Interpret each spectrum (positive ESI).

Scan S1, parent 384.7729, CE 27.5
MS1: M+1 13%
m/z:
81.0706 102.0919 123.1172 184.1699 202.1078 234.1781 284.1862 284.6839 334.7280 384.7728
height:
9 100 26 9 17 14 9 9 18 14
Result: Fragments with one fitting formula: 123.1172 C9H15+, 102.0919 C5H12NO+, 81.0706 C6H9+. Retention time: 1.5 min.

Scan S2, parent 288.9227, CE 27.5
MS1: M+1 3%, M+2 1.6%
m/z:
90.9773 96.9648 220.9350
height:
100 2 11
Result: Reads as inorganic or metal-containing ion. A better scan would help confirm this. (p = 0.78). Retention time: 1.5 min.

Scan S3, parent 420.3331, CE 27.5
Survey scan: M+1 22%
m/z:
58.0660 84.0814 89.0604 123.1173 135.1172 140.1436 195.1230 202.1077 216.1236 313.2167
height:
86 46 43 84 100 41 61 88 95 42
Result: Best ion formula, uncertain: C22H46NO6+. The call may need more than this one scan. (p = 0.65). Retention time: 1.5 min.
Annotated peaks: 123.1173: C9H15+; 135.1172: C10H15+; 195.1230: C8H19O5+; 202.1077: C9H16NO4+; 216.1236: C10H18NO4+

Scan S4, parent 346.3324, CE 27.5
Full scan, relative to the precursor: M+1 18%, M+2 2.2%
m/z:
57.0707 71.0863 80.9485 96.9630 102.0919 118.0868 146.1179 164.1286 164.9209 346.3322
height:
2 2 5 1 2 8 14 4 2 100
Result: Likely formula C20H43NO3 ([M+H]+, ion C20H44NO3+). (p = 0.72). Retention time: 1.5 min.
Ranked candidates for C20H43NO3 [M+H]+: CC(C)CCCCCCCCCCOCCCN(CCO)CCO 7%; CCCCCCCCCCCCCOCCCN(CCO)CCO (in silico) 4%; not listed 89%
Annotated peaks: 57.0707: C4H9+; 71.0863: C5H11+; 102.0919: C5H12NO+; 118.0868: C5H12NO2+; 146.1179: C7H16NO2+; 164.1286: C7H18NO3+; 346.3322: C20H44NO3+ precursor

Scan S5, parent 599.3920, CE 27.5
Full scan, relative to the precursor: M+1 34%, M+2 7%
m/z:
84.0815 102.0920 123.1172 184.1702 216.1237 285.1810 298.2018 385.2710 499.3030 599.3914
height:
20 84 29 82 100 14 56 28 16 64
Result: Best ion formula, uncertain: C31H55N2O9+. (p = 0.67). Retention time: 1.5 min.
Annotated peaks: 84.0815: C5H10N+; 102.0920: C5H12NO+; 123.1172: C9H15+; 184.1702: C11H22NO+; 216.1237: C10H18NO4+; 285.1810: C14H25N2O4+; 298.2018: C16H28NO4+; 385.2710: C20H37N2O5+; 499.3030: C25H43N2O8+; 599.3914: C31H55N2O9+ precursor

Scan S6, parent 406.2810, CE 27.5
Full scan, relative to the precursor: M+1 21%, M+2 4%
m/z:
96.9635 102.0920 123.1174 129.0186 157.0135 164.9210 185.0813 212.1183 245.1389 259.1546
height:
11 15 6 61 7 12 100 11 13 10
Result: Tentatively CCCCCCOC(=O)C(O)(CC(=O)OCCCC)CC(=O)OCCCC or a related isomer (C20H36O7, [M+NH4]+). (p = 0.52). Retention time: 1.5 min.
Ranked candidates for C20H36O7 [M+NH4]+: CCCCCCOC(=O)C(O)(CC(=O)OCCCC)CC(=O)OCCCC 41%; CCCCCCOC(=O)CC(O)(CC(=O)OCCCC)C(=O)OCCCC (in silico) 7%; not listed 52%
Annotated peaks: 123.1174: C9H15+; 129.0186: C5H5O4+; 157.0135: C6H5O5+; 185.0813: C9H13O4+; 245.1389: C12H21O5+; 259.1546: C13H23O5+

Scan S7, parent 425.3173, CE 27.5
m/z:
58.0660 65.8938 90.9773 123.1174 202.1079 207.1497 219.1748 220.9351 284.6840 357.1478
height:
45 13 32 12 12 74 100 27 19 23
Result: Fragments with one fitting formula: 123.1174 C9H15+. The spectrum may be mixed. Retention time: 1.5 min.

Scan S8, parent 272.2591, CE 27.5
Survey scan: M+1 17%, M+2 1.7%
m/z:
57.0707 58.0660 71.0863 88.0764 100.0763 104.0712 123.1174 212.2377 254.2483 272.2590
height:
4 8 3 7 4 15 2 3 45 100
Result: Tentatively 2-(Dodecyldimethylammonio)acetate, CCCCCCCCCCCC[N+](C)(C)CC(=O)[O-] or a related isomer (C16H33NO2, [M+H]+). (p = 0.69). Retention time: 1.5 min.
Ranked candidates for C16H33NO2 [M+H]+: 2-(Dodecyldimethylammonio)acetate, CCCCCCCCCCCC[N+](C)(C)CC(=O)[O-] 69%; not listed 31%
Annotated peaks: 57.0707: C4H9+; 58.0660: C3H8N+; 71.0863: C5H11+; 88.0764: C4H10NO+; 100.0763: C5H10NO+; 104.0712: C4H10NO2+; 123.1174: C9H15+; 212.2377: C14H30N+; 254.2483: C16H32NO+; 272.2590: C16H34NO2+ precursor

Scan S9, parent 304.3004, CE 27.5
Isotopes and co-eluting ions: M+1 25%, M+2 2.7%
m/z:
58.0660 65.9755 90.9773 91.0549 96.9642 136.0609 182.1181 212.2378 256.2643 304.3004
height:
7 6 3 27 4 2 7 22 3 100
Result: Tentatively Benzododecinium, CCCCCCCCCCCC[N+](C)(C)Cc1ccccc1 or a related isomer (C21H38N, [M]+). A better scan would help confirm this. (p = 0.52). Retention time: 1.5 min.
Ranked candidates for C21H38N [M]+: Benzododecinium, CCCCCCCCCCCC[N+](C)(C)Cc1ccccc1 52%; not listed 48%
Annotated peaks: 58.0660: C3H8N+; 91.0549: C7H7+; 212.2378: C14H30N+; 304.3004: C21H38N+ precursor

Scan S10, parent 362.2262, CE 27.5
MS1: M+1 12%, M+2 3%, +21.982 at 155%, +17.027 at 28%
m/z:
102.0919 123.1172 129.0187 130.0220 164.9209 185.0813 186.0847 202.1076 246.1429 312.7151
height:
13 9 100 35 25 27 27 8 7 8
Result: Likely Tributyl citrate, CCCCOC(=O)CC(O)(CC(=O)OCCCC)C(=O)OCCCC (C18H32O7, [M+H]+). Likely class: Carboxylic acids and derivatives. What was isolated is the M+1 isotope of that ion. (p = 0.77). Retention time: 1.5 min.

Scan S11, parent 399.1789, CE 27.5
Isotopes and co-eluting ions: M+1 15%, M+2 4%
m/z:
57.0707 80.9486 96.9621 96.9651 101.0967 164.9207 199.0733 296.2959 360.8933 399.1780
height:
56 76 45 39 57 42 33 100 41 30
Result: Ion formula C18H32KO7+; adduct and structure open. This ion alone may not settle the call. Some main peaks are unassigned, so the spectrum may be mixed. Retention time: 1.5 min.

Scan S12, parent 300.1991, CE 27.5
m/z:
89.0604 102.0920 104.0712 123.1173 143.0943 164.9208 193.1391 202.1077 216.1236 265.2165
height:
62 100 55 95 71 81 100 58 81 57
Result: Fragments with one fitting formula: 123.1173 C9H15+, 104.0712 C4H10NO2+, 102.0920 C5H12NO+, 89.0604 C4H9O2+. Possible markers: 89.0604 (polyethylene glycol unit). The spectrum may be mixed. Retention time: 1.6 min.

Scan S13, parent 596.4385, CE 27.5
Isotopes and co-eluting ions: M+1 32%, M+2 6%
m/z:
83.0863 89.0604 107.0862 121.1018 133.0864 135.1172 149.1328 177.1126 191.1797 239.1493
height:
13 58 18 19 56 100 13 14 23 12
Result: Best ion formula, uncertain: C30H62NO10+. (p = 0.52). Retention time: 1.6 min.
Annotated peaks: 83.0863: C6H11+; 89.0604: C4H9O2+; 107.0862: C8H11+; 121.1018: C9H13+; 133.0864: C6H13O3+; 135.1172: C10H15+; 149.1328: C11H17+; 177.1126: C8H17O4+; 191.1797: C14H23+; 239.1493: C10H23O6+

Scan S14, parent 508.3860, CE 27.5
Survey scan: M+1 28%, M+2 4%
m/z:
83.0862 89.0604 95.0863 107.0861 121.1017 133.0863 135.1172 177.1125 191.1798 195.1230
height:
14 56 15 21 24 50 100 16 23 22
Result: Likely formula C26H50O8 ([M+NH4]+, ion C26H54NO8+). (p = 0.77). Retention time: 1.6 min.
Annotated peaks: 83.0862: C6H11+; 89.0604: C4H9O2+; 95.0863: C7H11+; 107.0861: C8H11+; 121.1017: C9H13+; 133.0863: C6H13O3+; 135.1172: C10H15+; 177.1125: C8H17O4+; 191.1798: C14H23+; 195.1230: C8H19O5+

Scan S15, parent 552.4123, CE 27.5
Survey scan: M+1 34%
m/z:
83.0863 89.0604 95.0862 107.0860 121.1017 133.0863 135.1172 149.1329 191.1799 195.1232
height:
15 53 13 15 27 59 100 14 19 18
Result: Best ion formula, uncertain: C28H58NO9+. (p = 0.64). Retention time: 1.6 min.
Annotated peaks: 83.0863: C6H11+; 89.0604: C4H9O2+; 95.0862: C7H11+; 107.0860: C8H11+; 121.1017: C9H13+; 133.0863: C6H13O3+; 135.1172: C10H15+; 149.1329: C11H17+; 191.1799: C14H23+; 195.1232: C8H19O5+

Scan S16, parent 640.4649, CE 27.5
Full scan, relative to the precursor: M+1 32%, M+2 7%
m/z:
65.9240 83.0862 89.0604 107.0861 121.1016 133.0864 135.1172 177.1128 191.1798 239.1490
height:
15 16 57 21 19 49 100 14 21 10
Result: Best ion formula, uncertain: C32H66NO11+. The call may need more than this one scan. (p = 0.79). Retention time: 1.6 min.
Annotated peaks: 83.0862: C6H11+; 89.0604: C4H9O2+; 107.0861: C8H11+; 121.1016: C9H13+; 133.0864: C6H13O3+; 135.1172: C10H15+; 177.1128: C8H17O4+; 191.1798: C14H23+; 239.1490: C10H23O6+

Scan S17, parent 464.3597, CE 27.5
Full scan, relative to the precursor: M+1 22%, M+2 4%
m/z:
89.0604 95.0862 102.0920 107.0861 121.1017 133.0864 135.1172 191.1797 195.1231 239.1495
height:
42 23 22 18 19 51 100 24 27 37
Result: Best ion formula, uncertain: C24H50NO7+. The call may need more than this one scan. (p = 0.81). Retention time: 1.6 min.
Annotated peaks: 95.0862: C7H11+; 107.0861: C8H11+; 121.1017: C9H13+; 135.1172: C10H15+; 191.1797: C14H23+; 195.1231: C8H19O5+; 239.1495: C10H23O6+

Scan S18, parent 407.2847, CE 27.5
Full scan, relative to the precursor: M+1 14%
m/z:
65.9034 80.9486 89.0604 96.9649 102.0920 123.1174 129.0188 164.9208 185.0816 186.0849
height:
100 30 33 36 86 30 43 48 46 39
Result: Ion formula C20H40NO7+; adduct and structure open. What was isolated is the M+1 isotope of that ion. (p = 0.97). Retention time: 1.6 min.

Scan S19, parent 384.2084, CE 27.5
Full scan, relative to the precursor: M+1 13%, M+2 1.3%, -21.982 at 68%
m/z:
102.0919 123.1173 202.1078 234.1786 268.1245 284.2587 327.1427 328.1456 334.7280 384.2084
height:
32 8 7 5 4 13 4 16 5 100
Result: Ion formula C18H32NaO7+; adduct and structure open. What was isolated is the M+1 isotope of that ion. Retention time: 1.6 min.

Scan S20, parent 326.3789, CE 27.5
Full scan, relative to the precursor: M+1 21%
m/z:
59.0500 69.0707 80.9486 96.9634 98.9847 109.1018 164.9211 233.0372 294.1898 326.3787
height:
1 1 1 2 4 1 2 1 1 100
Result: Best ion formula, uncertain: C22H48N+. A better scan would help confirm this. Retention time: 1.6 min.

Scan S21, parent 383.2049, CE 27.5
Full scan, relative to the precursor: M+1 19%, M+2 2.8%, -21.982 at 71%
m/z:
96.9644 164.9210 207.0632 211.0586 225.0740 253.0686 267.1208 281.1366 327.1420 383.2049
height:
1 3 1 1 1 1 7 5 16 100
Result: Likely Tributyl citrate, CCCCOC(=O)CC(O)(CC(=O)OCCCC)C(=O)OCCCC (C18H32O7, [M+Na]+). Likely class: Carboxylic acids and derivatives. (p = 0.88). Retention time: 1.7 min.
Ranked candidates for C18H32O7 [M+Na]+: Tributyl citrate, CCCCOC(=O)CC(O)(CC(=O)OCCCC)C(=O)OCCCC 88%; tris(2-methylpropyl) 2-hydroxypropane-1,2,3-tricarboxylate, CC(C)COC(=O)CC(O)(CC(=O)OCC(C)C)C(=O)OCC(C)C 6%; not listed 6%
Annotated peaks: 207.0632: C9H12NaO4+; 225.0740: C9H14NaO5+; 253.0686: C10H14NaO6+; 267.1208: C12H20NaO5+; 281.1366: C13H22NaO5+; 327.1420: C14H24NaO7+; 383.2049: C18H32NaO7+ precursor

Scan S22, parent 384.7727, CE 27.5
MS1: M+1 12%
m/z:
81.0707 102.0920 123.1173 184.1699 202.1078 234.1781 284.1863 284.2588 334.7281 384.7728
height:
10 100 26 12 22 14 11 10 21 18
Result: Fragments with one fitting formula: 123.1173 C9H15+, 102.0920 C5H12NO+. Retention time: 1.7 min.

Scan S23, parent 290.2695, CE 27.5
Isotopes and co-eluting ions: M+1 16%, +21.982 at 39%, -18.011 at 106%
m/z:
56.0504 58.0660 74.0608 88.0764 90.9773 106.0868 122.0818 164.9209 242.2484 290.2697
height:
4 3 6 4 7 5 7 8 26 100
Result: Best ion formula, uncertain: C16H36NO3+. (p = 0.89). Retention time: 1.7 min.
Ranked candidates for C16H32O3 [M+NH4]+: 16-hydroxypalmitic acid, O=C(O)CCCCCCCCCCCCCCCO 7%; hydroxyhexadecanoate, CCCCCCCCCCCCCCC(O)C(=O)O 4%; not listed 89%
Annotated peaks: 56.0504: C3H6N+; 58.0660: C3H8N+; 74.0608: C3H8NO+; 88.0764: C4H10NO+; 106.0868: C4H12NO2+; 122.0818: C4H12NO3+; 242.2484: C15H32NO+; 290.2697: C16H36NO3+ precursor

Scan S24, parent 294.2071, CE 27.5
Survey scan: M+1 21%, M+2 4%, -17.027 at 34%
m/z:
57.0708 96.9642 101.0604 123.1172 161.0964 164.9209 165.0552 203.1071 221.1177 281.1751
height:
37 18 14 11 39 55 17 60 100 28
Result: Likely formula C17H24O3 ([M+NH4]+, ion C17H28NO3+). Likely class: Benzene and substituted derivatives. A better scan would help confirm this. (p = 0.81). Retention time: 1.7 min.
Annotated peaks: 57.0708: C4H9+; 101.0604: C5H9O2+; 123.1172: C9H15+; 161.0964: C11H13O+; 165.0552: C9H9O3+; 221.1177: C13H17O3+

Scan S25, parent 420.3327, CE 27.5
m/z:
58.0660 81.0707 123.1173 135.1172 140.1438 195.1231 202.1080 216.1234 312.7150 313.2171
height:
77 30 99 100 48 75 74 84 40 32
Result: Tentative formulas, best first: C22H46NO6+ (72% of fragment height). If C22H46NO6+: fragment formulas: 216.1234 C10H18NO4+, 202.1080 C9H16NO4+, 195.1231 C8H19O5+, 135.1172 C10H15+, 123.1173 C9H15+, 81.0707 C6H9+. The spectrum may be mixed. Retention time: 1.7 min.

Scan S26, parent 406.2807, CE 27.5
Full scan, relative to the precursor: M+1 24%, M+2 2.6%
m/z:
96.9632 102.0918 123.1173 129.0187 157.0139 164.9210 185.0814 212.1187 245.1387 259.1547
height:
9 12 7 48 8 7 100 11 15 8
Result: Tentatively CCCCCCOC(=O)C(O)(CC(=O)OCCCC)CC(=O)OCCCC or a related isomer (C20H36O7, [M+NH4]+). (p = 0.52). Retention time: 1.7 min.
Ranked candidates for C20H36O7 [M+NH4]+: CCCCCCOC(=O)C(O)(CC(=O)OCCCC)CC(=O)OCCCC 41%; CCCCCCOC(=O)CC(O)(CC(=O)OCCCC)C(=O)OCCCC (in silico) 7%; not listed 52%
Annotated peaks: 123.1173: C9H15+; 129.0187: C5H5O4+; 157.0139: C6H5O5+; 185.0814: C9H13O4+; 245.1387: C12H21O5+; 259.1547: C13H23O5+

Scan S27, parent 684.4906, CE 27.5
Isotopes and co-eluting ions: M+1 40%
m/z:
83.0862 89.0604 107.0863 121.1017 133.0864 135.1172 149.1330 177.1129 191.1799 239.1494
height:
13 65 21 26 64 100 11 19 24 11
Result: Best ion formula, uncertain: C34H70NO12+. (p = 0.70). Retention time: 1.7 min.
Ranked candidates for C34H66O12 [M+NH4]+: CC(C)CC(C)(C#CC(C)(CC(C)C)OCCOCCOCCOCCOCCO)OCCOCCOCCOCCOCCO 35%; not listed 65%
Annotated peaks: 83.0862: C6H11+; 89.0604: C4H9O2+; 107.0863: C8H11+; 121.1017: C9H13+; 133.0864: C6H13O3+; 135.1172: C10H15+; 149.1330: C11H17+; 177.1129: C8H17O4+; 191.1799: C14H23+; 239.1494: C10H23O6+

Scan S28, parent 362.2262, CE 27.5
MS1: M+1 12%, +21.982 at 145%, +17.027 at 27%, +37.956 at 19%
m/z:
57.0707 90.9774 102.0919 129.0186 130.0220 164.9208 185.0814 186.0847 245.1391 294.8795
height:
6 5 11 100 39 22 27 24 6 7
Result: Likely Tributyl citrate, CCCCOC(=O)CC(O)(CC(=O)OCCCC)C(=O)OCCCC (C18H32O7, [M+H]+). What was isolated is the M+1 isotope of that ion. (p = 0.77). Retention time: 1.7 min.

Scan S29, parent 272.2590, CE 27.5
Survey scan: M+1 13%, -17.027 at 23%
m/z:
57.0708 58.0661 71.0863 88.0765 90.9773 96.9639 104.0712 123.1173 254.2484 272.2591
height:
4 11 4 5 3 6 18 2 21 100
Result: Tentatively 2-(Dodecyldimethylammonio)acetate, CCCCCCCCCCCC[N+](C)(C)CC(=O)[O-] or a related isomer (C16H33NO2, [M+H]+). (p = 0.70). Retention time: 1.7 min.
Ranked candidates for C16H33NO2 [M+H]+: 2-(Dodecyldimethylammonio)acetate, CCCCCCCCCCCC[N+](C)(C)CC(=O)[O-] 70%; not listed 30%
Annotated peaks: 57.0708: C4H9+; 58.0661: C3H8N+; 71.0863: C5H11+; 88.0765: C4H10NO+; 104.0712: C4H10NO2+; 123.1173: C9H15+; 254.2484: C16H32NO+; 272.2591: C16H34NO2+ precursor

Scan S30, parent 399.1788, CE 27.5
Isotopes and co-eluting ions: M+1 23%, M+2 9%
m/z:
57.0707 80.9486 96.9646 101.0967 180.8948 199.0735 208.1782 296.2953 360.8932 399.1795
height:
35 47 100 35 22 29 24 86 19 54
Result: Ion formula C18H32KO7+; adduct and structure open. This ion alone may not settle the call. Some main peaks are unassigned, so the spectrum may be mixed. Retention time: 1.7 min.

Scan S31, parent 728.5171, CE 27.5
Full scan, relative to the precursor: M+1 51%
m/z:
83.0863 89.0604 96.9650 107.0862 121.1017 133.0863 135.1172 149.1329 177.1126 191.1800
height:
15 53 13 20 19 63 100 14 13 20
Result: Best ion formula, uncertain: C36H74NO13+. The call may need more than this one scan. (p = 0.81). Retention time: 1.7 min.
Ranked candidates for C36H70O13 [M+NH4]+: CCCCCCCCCC(=O)OCCOCCOCCOCCOCCOCCOCCOCCOCCOCCOC(=O)CCCCC 12%; CCCCC(CC)C(=O)OCCOCCOCCOCCOCCOCCOCCOCCOCCOCCOC(=O)C(CC)CCCC 8%; CCCCCCCC(=O)OCCOCCOCCOCCOCCOCCOCCOCCOCCOCCOC(=O)C(CC)CCCC 4%; not listed 76%
Annotated peaks: 83.0863: C6H11+; 89.0604: C4H9O2+; 107.0862: C8H11+; 121.1017: C9H13+; 133.0863: C6H13O3+; 135.1172: C10H15+; 149.1329: C11H17+; 177.1126: C8H17O4+; 191.1800: C14H23+

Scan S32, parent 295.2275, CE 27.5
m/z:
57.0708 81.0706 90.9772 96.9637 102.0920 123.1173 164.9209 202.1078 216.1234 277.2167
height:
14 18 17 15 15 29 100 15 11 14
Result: Ion formula C18H31O3+; adduct and structure open. Some main peaks are unassigned, so the spectrum may be mixed. The spectrum may be mixed. Retention time: 1.7 min.

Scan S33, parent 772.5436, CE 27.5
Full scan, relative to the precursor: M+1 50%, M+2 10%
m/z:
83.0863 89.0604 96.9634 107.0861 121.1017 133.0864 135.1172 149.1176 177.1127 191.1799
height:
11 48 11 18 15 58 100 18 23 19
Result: Best ion formula, uncertain: C38H78NO14+. The call may need more than this one scan. (p = 0.80). Retention time: 1.7 min.
Annotated peaks: 83.0863: C6H11+; 89.0604: C4H9O2+; 107.0861: C8H11+; 121.1017: C9H13+; 133.0864: C6H13O3+; 135.1172: C10H15+; 149.1176: C7H17O3+; 177.1127: C8H17O4+; 191.1799: C14H23+

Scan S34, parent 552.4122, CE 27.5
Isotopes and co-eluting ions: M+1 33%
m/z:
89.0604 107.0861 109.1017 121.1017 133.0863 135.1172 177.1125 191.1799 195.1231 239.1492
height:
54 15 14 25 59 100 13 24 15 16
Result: Best ion formula, uncertain: C28H58NO9+. (p = 0.64). Retention time: 1.7 min.
Annotated peaks: 89.0604: C4H9O2+; 107.0861: C8H11+; 109.1017: C8H13+; 121.1017: C9H13+; 133.0863: C6H13O3+; 135.1172: C10H15+; 177.1125: C8H17O4+; 191.1799: C14H23+; 195.1231: C8H19O5+; 239.1492: C10H23O6+

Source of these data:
Sample origin: Homo sapiens
Acquired on: Thermo Q Exactive Orbitrap
Material: adipose tissue
Extract: acetonitrile phase (polar lipids)
Clinical group: healthy
This injection: sample source: Abdominal WAT; chromatography: Reversed phase; Thermo Accucore C18 (150 x 2.1mm,2.6um); extraction phase: ACN
Data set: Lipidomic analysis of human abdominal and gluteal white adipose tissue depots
